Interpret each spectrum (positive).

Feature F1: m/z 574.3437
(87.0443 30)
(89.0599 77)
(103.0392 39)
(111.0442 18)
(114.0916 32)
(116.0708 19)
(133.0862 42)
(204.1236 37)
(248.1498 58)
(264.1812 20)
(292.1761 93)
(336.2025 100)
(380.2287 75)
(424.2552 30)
C25H52NO13+; most likely C25H51NO13 as [M+H]+. No structure assigned. Confidence 0.75. Elutes at 4.3 min.
Peak assignments: 87.0443 = C4H7O2+; 89.0599 = C4H9O2+; 103.0392 = C4H7O3+; 111.0442 = C6H7O2+; 114.0916 = C6H12NO+; 116.0708 = C5H10NO2+; 133.0862 = C6H13O3+; 204.1236 = C9H18NO4+; 248.1498 = C11H22NO5+; 264.1812 = C12H26NO5+; 292.1761 = C13H26NO6+; 336.2025 = C15H30NO7+; 380.2287 = C17H34NO8+; 424.2552 = C19H38NO9+

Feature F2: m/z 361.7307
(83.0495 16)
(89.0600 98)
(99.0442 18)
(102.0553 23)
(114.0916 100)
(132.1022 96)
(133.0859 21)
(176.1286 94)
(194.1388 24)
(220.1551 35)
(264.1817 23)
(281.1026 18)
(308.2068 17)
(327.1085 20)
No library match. No confident formula. Low-mass fragments fit 133.0859 C6H13O3+, 132.1022 C6H14NO2+, 114.0916 C6H12NO+, 102.0553 C4H8NO2+, 99.0442 C5H7O2+, 89.0600 C4H9O2+, 83.0495 C5H7O+. Commonly read as 133.0859 (polyethylene glycol unit), 89.0600 (polyethylene glycol unit), though other structures fit. Elutes at 4.3 min.

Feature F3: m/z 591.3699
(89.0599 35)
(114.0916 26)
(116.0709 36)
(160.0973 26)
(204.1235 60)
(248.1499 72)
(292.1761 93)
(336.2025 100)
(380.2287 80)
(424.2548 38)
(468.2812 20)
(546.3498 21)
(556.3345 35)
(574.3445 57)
Tentative composition C25H55N2O13+. This ion alone may not settle the call. Confidence 0.68. Elutes at 4.3 min.
Peak assignments: 89.0599 = C4H9O2+; 114.0916 = C6H12NO+; 116.0709 = C5H10NO2+; 160.0973 = C7H14NO3+; 204.1235 = C9H18NO4+; 248.1499 = C11H22NO5+; 292.1761 = C13H26NO6+; 546.3498 = C24H52NO12+; 556.3345 = C25H50NO12+; 574.3445 = C25H52NO13+

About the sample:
Source given for the study: environmental samples
Acquired on: Q Exactive
Material: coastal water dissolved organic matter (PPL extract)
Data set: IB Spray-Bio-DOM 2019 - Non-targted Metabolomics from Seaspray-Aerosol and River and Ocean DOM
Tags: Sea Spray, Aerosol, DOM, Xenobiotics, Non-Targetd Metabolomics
